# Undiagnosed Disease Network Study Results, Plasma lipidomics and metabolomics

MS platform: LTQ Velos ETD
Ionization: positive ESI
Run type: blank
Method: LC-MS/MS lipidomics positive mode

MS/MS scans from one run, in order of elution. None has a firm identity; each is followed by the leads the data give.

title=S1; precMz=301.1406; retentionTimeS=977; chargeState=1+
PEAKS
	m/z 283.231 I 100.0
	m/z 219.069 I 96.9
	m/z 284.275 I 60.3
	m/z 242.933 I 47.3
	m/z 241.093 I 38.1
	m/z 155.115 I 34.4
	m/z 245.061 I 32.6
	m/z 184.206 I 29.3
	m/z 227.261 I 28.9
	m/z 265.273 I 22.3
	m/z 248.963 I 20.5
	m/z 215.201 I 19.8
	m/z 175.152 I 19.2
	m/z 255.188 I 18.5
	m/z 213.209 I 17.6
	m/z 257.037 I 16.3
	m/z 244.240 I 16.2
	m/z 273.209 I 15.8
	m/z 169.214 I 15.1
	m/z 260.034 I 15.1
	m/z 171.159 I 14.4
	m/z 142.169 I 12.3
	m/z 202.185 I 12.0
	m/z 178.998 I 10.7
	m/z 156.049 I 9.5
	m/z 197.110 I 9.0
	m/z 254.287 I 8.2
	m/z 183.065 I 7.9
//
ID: Best ion formula, uncertain: C16H22NaO4+. Some main peaks are unassigned, so the spectrum may be mixed.

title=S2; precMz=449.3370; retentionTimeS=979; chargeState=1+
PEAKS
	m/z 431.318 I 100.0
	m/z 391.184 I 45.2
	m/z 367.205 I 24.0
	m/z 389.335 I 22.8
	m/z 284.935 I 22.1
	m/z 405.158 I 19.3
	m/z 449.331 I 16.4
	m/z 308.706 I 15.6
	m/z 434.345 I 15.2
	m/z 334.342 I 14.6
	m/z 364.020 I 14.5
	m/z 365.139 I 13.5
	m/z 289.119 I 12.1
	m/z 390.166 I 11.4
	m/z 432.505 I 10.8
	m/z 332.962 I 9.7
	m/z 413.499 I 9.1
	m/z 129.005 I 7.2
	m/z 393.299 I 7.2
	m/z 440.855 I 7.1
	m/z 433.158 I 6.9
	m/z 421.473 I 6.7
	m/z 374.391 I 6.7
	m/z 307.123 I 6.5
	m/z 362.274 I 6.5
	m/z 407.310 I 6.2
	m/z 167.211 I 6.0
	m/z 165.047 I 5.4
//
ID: Best ion formula, uncertain: C26H45N2O4+. Some main peaks are unassigned, so the spectrum may be mixed.

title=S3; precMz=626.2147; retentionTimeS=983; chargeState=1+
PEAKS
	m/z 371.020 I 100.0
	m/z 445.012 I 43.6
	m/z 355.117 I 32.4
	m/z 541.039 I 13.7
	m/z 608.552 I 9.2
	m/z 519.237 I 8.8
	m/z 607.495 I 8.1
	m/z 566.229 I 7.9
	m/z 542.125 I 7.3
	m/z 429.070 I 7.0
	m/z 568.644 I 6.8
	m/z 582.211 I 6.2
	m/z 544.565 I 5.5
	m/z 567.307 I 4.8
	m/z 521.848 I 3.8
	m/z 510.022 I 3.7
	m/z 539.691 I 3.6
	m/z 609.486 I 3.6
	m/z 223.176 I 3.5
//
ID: Reads as siloxane background ion. This scan alone may not settle the call. (p = 0.93)

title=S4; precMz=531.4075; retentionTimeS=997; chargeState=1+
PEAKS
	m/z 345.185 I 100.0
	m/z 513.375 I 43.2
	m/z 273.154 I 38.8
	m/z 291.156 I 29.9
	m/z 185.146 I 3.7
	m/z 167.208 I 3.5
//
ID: Best ion formula, uncertain: C30H59O5S+. This scan alone may not settle the call. Some main peaks are unassigned, so the spectrum may be mixed.

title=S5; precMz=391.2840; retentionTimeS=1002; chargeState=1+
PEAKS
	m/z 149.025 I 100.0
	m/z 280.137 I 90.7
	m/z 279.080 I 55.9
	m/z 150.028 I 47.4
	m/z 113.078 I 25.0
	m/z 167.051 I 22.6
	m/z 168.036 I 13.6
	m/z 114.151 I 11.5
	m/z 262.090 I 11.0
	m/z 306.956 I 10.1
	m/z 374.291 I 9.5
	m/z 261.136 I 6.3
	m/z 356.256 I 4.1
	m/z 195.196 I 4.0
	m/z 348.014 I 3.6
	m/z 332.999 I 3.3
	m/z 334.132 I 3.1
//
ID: Best ion formula, uncertain: C24H39O4+. Some main peaks are unassigned, so the spectrum may be mixed.

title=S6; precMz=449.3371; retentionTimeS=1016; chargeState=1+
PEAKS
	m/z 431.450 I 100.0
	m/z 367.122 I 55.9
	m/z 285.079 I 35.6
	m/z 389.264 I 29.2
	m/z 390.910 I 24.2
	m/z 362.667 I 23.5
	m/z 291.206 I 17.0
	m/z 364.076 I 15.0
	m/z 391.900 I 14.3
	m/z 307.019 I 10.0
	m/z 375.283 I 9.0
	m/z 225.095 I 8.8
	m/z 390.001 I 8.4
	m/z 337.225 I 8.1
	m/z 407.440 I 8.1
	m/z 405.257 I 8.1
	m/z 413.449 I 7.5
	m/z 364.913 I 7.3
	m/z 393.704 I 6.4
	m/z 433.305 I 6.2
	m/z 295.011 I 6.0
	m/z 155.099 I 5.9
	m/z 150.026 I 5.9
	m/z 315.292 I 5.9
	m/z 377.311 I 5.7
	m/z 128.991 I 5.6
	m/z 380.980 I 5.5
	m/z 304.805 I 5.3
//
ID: Best ion formula, uncertain: C26H45N2O4+. This scan alone may not settle the call. Some main peaks are unassigned, so the spectrum may be mixed.

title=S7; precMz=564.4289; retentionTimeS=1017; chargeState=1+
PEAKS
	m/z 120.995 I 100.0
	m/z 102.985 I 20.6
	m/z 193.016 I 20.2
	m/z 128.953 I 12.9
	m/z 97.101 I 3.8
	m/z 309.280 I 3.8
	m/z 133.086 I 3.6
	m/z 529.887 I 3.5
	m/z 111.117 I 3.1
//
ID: Likely formula C30H58O6S ([M+NH4]+, ion C30H62NO6S+). (p = 0.81).
Peak formulas, by exact mass: 193.016 C6H9O5S+; 120.995 C3H5O3S+; 102.985 C3H3O2S+
Possible structures for C30H58O6S [M+NH4]+ (probability): 46% Propanoic acid, 3,3'-sulfonylbis-, didodecyl ester, CCCCCCCCCCCCOC(=O)CCS(=O)(=O)CCC(=O)OCCCCCCCCCCCC; 54% something else

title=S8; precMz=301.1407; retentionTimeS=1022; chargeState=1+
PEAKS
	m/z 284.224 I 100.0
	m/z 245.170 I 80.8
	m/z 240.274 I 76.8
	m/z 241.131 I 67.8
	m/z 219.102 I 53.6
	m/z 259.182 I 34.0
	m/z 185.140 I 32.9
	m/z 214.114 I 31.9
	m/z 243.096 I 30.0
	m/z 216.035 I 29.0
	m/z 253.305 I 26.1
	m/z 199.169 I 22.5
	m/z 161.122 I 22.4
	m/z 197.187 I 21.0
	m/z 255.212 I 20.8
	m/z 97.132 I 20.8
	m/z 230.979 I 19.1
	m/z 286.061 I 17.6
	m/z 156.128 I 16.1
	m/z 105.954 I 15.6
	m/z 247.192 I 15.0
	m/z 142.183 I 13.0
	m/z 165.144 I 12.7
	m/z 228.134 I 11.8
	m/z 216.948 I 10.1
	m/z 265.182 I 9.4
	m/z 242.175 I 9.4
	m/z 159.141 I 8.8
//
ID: Ion formula C16H22NaO4+; adduct and structure open. Another ion of the same compound would help confirm this. Some main peaks are unassigned, so the spectrum may be mixed.

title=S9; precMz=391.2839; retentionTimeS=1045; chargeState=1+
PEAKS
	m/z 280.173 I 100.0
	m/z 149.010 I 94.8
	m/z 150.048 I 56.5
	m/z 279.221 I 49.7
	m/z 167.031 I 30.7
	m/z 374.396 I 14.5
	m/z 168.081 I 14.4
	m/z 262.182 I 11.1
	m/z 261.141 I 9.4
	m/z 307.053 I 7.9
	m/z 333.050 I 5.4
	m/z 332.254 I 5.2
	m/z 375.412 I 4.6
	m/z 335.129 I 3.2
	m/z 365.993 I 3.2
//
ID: Best ion formula, uncertain: C24H39O4+. This scan alone may not settle the call. Some main peaks are unassigned, so the spectrum may be mixed.

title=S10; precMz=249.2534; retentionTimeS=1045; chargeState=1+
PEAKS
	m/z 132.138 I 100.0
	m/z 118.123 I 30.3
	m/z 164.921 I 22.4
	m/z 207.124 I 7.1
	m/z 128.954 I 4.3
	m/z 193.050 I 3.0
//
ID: Low-mass fragments fit 132.138 C7H18NO+, 118.123 C6H16NO+.

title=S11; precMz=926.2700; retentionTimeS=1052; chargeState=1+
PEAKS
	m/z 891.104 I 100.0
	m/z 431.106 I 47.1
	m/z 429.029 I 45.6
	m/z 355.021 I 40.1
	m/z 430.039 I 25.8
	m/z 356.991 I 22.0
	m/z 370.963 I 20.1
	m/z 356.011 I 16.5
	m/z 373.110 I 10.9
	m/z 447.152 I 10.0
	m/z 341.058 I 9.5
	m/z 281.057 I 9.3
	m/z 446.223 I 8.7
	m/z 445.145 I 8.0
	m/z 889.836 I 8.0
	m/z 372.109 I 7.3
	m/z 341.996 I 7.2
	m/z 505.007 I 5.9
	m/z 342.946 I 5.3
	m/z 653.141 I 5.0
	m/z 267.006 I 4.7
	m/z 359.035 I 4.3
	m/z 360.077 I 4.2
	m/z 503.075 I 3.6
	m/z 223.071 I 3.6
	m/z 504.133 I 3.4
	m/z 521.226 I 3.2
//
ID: Reads as siloxane background ion. This scan alone may not settle the call. (p = 0.87)

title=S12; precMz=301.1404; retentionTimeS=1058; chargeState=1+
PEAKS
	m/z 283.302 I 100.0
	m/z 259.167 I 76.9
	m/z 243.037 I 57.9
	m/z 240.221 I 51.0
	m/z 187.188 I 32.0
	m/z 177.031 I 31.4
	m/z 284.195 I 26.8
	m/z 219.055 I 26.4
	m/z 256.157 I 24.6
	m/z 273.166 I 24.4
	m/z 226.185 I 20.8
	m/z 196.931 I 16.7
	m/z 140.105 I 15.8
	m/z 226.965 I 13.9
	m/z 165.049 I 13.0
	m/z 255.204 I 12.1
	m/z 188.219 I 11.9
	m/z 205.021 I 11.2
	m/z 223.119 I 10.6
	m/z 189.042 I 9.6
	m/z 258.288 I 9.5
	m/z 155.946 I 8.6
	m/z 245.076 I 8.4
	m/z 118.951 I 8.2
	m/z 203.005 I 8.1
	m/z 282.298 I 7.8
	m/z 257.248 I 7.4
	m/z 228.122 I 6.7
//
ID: Ion formula C16H22NaO4+; adduct and structure open. Another ion of the same compound would help confirm this. Some main peaks are unassigned, so the spectrum may be mixed.

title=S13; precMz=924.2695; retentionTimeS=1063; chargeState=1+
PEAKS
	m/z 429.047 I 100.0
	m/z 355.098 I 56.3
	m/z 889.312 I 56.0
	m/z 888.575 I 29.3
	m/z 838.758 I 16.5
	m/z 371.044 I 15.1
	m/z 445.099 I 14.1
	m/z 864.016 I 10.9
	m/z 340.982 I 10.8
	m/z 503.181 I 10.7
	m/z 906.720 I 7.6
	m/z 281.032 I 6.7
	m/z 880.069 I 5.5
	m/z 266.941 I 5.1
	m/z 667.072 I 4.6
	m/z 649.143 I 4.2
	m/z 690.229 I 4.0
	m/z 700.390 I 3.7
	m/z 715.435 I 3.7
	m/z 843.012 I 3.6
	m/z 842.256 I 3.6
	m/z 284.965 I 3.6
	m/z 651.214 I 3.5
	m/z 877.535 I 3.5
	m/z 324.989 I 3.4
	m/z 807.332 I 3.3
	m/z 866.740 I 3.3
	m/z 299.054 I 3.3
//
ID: Reads as siloxane background ion. This scan alone may not settle the call. (p = 0.93)

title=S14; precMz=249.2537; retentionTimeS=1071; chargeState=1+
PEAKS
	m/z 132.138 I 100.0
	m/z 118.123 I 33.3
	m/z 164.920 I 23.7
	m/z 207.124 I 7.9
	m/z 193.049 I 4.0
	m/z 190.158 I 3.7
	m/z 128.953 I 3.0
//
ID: Low-mass fragments fit 132.138 C7H18NO+, 118.123 C6H16NO+.

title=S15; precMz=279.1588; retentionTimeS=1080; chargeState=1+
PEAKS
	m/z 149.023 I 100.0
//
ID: Likely formula C16H22O4 ([M+H]+, ion C16H23O4+). (p = 0.83).
Peak formulas, by exact mass: 149.023 C8H5O3+
Possible structures for C16H22O4 [M+H]+ (probability): 30% Diisobutyl phthalate, CC(C)COC(=O)c1ccccc1C(=O)OCC(C)C; 6% Octyl hydrogen phthalate, CCCCCCCCOC(=O)c1ccccc1C(=O)O; 6% Dibutyl phthalate, CCCCOC(=O)c1ccccc1C(=O)OCCCC; 58% something else
